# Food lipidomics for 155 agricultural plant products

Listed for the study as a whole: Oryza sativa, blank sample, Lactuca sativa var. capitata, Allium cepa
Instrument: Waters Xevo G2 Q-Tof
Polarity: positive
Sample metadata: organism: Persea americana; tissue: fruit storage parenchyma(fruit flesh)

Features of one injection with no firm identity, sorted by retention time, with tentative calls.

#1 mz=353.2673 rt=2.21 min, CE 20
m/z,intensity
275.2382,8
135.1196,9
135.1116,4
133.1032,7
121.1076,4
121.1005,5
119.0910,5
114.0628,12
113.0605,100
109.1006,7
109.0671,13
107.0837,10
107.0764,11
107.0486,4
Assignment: Tentative composition C21H37O4+. A better scan would help confirm this.
Annotated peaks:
  109.1006 = C8H13+
  113.0605 = C6H9O2+
  275.2382 = C19H31O+

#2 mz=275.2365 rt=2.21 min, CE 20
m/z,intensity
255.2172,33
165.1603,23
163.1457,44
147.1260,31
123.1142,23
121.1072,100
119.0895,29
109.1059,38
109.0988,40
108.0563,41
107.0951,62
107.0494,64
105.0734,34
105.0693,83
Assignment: Tentative composition C19H31O+. A better scan would help confirm this. Some main peaks are unassigned, so the spectrum may be mixed.

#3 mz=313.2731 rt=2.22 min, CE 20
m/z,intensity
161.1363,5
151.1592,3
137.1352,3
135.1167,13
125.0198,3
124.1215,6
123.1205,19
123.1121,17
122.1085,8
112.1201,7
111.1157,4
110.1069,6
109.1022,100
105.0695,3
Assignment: Tentative composition C19H37O3+.
Annotated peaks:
  109.1022 = C8H13+

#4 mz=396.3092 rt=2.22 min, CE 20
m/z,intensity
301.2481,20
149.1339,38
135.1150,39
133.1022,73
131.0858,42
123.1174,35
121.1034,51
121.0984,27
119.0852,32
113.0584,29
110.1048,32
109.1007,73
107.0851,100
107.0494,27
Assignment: A weak lead: MG 20:4, C23H38O4, [M+NH4]+.

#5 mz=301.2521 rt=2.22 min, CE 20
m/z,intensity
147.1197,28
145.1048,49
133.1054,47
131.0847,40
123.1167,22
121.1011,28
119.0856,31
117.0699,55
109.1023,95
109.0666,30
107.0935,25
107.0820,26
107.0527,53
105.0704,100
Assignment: Composition C21H33O+; not identified further.

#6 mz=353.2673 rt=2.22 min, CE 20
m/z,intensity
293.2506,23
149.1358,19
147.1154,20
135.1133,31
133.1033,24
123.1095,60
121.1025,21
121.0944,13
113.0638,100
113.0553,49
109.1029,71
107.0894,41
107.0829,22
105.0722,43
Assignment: Tentative composition C21H37O4+. Some main peaks are unassigned, so the spectrum may be mixed.

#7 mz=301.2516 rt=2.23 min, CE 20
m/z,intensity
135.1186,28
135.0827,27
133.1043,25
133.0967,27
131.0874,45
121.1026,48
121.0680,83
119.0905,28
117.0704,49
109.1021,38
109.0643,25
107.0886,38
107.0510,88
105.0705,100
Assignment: Tentative composition C21H33O+. A better scan would help confirm this. Some main peaks are unassigned, so the spectrum may be mixed.

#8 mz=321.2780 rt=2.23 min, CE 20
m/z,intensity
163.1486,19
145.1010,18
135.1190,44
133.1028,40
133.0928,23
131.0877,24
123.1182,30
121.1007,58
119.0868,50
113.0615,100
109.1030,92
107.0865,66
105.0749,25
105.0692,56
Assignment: Composition C21H37O2+; not identified further. A better scan would help confirm this. Some main peaks are unassigned, so the spectrum may be mixed.

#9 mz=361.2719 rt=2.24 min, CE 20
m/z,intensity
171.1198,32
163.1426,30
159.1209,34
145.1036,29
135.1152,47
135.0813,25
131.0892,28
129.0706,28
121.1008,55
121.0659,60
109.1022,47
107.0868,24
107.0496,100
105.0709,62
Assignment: Tentative composition C23H37O3+. A better scan would help confirm this.

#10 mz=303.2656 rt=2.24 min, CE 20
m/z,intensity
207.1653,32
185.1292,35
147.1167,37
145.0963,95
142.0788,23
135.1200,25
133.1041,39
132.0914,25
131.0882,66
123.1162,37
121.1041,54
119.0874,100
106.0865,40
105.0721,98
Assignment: Tentative composition C21H35O+. Another ion of the same compound would help confirm this. Some main peaks are unassigned, so the spectrum may be mixed.

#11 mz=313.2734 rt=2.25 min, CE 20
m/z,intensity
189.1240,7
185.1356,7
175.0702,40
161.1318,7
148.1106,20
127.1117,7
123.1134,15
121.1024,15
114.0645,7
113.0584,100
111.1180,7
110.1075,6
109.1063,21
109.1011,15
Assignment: Tentative composition C19H37O3+. A better scan would help confirm this.

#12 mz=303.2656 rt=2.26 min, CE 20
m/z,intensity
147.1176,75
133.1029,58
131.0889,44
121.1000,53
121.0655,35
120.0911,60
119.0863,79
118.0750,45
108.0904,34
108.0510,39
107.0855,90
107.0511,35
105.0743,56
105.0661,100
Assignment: Composition C21H35O+; not identified further. A better scan would help confirm this. Some main peaks are unassigned, so the spectrum may be mixed.

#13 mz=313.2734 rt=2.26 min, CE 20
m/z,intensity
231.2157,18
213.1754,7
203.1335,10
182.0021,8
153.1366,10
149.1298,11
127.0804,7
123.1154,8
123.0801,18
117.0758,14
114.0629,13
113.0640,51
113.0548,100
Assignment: Tentative composition C19H37O3+. A better scan would help confirm this. Some main peaks are unassigned, so the spectrum may be mixed.

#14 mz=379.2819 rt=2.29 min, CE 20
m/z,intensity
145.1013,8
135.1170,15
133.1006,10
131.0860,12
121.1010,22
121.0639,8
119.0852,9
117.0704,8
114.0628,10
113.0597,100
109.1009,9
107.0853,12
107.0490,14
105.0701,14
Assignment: Tentative composition C23H39O4+. Another ion of the same compound would help confirm this.
Annotated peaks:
  105.0701 = C8H9+
  107.0490 = C7H7O+
  107.0853 = C8H11+
  109.1009 = C8H13+
  113.0597 = C6H9O2+
  117.0704 = C9H9+
  119.0852 = C9H11+
  121.0639 = C8H9O+
  131.0860 = C10H11+
  133.1006 = C10H13+
  145.1013 = C11H13+

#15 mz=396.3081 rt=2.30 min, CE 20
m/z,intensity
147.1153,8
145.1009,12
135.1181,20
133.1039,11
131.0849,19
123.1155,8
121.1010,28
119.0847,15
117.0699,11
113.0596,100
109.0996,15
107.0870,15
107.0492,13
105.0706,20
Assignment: Likely formula C23H38O4 ([M+NH4]+, ion C23H42NO4+).
Ranked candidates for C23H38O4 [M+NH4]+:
  Persenone A, CCCCCC=CCC=CCCCCCC=CC(=O)CC(O)COC(C)=O: 0.32
  CCC=CC=CC=CCCCCCCCCC1(C)CC(C)(CC(=O)O)OO1: 0.10
  CCCC=CC=CCCCCCCCCC1(C)CC2(C)OC(=O)CC2OO1: 0.04
  other: 0.54
Annotated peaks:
  105.0706 = C8H9+
  107.0492 = C7H7O+
  113.0596 = C6H9O2+
  117.0699 = C9H9+
  119.0847 = C9H11+
  131.0849 = C10H11+
  145.1009 = C11H13+

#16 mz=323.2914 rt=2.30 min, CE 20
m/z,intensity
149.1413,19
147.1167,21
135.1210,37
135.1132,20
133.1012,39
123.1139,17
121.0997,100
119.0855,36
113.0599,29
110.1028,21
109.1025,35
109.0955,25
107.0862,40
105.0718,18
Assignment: Tentative composition C21H39O2+. A better scan would help confirm this. Some main peaks are unassigned, so the spectrum may be mixed.

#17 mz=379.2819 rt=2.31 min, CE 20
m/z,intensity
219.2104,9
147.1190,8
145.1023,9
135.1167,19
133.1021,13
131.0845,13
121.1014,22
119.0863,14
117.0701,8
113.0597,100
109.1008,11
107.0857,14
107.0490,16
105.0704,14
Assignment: Tentative composition C23H39O4+. Another ion of the same compound would help confirm this.
Annotated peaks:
  105.0704 = C8H9+
  107.0490 = C7H7O+
  107.0857 = C8H11+
  109.1008 = C8H13+
  113.0597 = C6H9O2+
  117.0701 = C9H9+
  119.0863 = C9H11+
  131.0845 = C10H11+
  133.1021 = C10H13+
  145.1023 = C11H13+
  219.2104 = C16H27+

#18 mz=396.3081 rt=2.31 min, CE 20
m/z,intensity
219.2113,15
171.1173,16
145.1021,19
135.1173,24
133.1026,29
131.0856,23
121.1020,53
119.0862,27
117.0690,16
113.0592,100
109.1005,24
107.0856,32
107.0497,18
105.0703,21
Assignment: Likely formula C23H38O4 ([M+NH4]+, ion C23H42NO4+).
Ranked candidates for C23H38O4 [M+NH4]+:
  Persenone A, CCCCCC=CCC=CCCCCCC=CC(=O)CC(O)COC(C)=O: 0.32
  CCC=CC=CC=CCCCCCCCCC1(C)CC(C)(CC(=O)O)OO1: 0.10
  CCCC=CC=CCCCCCCCCC1(C)CC2(C)OC(=O)CC2OO1: 0.04
  other: 0.54
Annotated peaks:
  105.0703 = C8H9+
  107.0497 = C7H7O+
  107.0856 = C8H11+
  109.1005 = C8H13+
  113.0592 = C6H9O2+
  117.0690 = C9H9+
  119.0862 = C9H11+
  131.0856 = C10H11+
  145.1021 = C11H13+
  171.1173 = C13H15+
  219.2113 = C16H27+

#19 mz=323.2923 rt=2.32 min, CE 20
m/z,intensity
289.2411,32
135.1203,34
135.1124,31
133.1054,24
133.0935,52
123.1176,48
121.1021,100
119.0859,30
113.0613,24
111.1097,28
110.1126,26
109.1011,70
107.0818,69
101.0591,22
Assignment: Tentative composition C21H39O2+. Some main peaks are unassigned, so the spectrum may be mixed.

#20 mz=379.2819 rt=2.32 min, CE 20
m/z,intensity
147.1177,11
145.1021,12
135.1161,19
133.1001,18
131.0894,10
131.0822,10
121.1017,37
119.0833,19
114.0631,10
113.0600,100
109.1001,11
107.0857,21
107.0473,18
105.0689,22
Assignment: Tentative composition C23H39O4+. Another ion of the same compound would help confirm this.
Annotated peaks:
  105.0689 = C8H9+
  107.0857 = C8H11+
  113.0600 = C6H9O2+
  133.1001 = C10H13+
  145.1021 = C11H13+
  147.1177 = C11H15+

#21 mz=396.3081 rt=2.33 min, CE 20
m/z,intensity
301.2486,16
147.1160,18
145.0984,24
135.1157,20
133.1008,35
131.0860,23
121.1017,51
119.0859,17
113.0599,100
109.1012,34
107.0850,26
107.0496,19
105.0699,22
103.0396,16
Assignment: Likely formula C23H38O4 ([M+NH4]+, ion C23H42NO4+).
Ranked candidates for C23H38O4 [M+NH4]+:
  Persenone A, CCCCCC=CCC=CCCCCCC=CC(=O)CC(O)COC(C)=O: 0.32
  CCC=CC=CC=CCCCCCCCCC1(C)CC(C)(CC(=O)O)OO1: 0.10
  CCCC=CC=CCCCCCCCCC1(C)CC2(C)OC(=O)CC2OO1: 0.04
  other: 0.54
Annotated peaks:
  103.0396 = C4H7O3+
  105.0699 = C8H9+
  107.0496 = C7H7O+
  107.0850 = C8H11+
  109.1012 = C8H13+
  113.0599 = C6H9O2+
  119.0859 = C9H11+
  131.0860 = C10H11+
  133.1008 = C10H13+
  147.1160 = C11H15+

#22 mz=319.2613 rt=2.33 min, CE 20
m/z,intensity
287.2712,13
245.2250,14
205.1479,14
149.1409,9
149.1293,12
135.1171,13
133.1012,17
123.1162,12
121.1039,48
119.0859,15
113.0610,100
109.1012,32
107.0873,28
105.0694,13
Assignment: Composition C21H35O2+; not identified further. Another ion of the same compound would help confirm this.

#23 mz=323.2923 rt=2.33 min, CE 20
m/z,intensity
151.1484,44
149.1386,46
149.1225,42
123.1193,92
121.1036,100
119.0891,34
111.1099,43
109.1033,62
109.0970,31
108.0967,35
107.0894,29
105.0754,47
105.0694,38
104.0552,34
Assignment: Tentative composition C21H39O2+. A better scan would help confirm this. Some main peaks are unassigned, so the spectrum may be mixed.

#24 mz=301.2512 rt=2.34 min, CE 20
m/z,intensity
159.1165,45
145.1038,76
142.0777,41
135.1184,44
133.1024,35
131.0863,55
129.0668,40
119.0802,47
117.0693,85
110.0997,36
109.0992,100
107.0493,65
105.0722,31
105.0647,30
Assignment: Tentative composition C21H33O+. Some main peaks are unassigned, so the spectrum may be mixed.

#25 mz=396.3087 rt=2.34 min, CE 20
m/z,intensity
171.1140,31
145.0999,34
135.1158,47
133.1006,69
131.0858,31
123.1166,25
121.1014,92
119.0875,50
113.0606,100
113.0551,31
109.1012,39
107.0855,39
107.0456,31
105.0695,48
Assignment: Likely formula C23H38O4 ([M+NH4]+, ion C23H42NO4+).
Ranked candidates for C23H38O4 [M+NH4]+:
  Persenone A, CCCCCC=CCC=CCCCCCC=CC(=O)CC(O)COC(C)=O: 0.32
  CCC=CC=CC=CCCCCCCCCC1(C)CC(C)(CC(=O)O)OO1: 0.10
  CCCC=CC=CCCCCCCCCC1(C)CC2(C)OC(=O)CC2OO1: 0.04
  other: 0.54
Annotated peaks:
  105.0695 = C8H9+
  107.0855 = C8H11+
  109.1012 = C8H13+
  113.0606 = C6H9O2+
  131.0858 = C10H11+
  133.1006 = C10H13+

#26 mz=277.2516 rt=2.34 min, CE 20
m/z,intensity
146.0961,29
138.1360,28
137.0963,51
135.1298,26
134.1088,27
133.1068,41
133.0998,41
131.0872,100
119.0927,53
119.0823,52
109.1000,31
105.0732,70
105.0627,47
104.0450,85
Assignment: Tentative composition C19H33O+. Some main peaks are unassigned, so the spectrum may be mixed.

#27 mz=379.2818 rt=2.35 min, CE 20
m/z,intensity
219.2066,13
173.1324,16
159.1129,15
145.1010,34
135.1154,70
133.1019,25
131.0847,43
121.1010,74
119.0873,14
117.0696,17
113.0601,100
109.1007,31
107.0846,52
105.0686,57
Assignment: Tentative composition C23H39O4+. Another ion of the same compound would help confirm this.
Annotated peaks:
  107.0846 = C8H11+
  109.1007 = C8H13+
  113.0601 = C6H9O2+
  117.0696 = C9H9+
  131.0847 = C10H11+
  133.1019 = C10H13+
  145.1010 = C11H13+
  173.1324 = C13H17+

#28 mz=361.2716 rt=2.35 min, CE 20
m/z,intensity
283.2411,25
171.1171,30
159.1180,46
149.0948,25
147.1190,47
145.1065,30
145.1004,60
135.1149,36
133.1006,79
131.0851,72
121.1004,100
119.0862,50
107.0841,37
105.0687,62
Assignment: Tentative composition C21H38NaO3+. Another ion of the same compound would help confirm this.
Annotated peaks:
  119.0862 = C9H11+
  131.0851 = C10H11+
  133.1006 = C10H13+
  145.1004 = C11H13+
  149.0948 = C8H14NaO+
  171.1171 = C13H15+

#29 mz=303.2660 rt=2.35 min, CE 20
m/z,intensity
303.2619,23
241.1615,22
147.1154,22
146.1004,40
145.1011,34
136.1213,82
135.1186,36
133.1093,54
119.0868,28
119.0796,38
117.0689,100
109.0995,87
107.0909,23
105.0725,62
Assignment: Tentative composition C21H35O+. Some main peaks are unassigned, so the spectrum may be mixed.
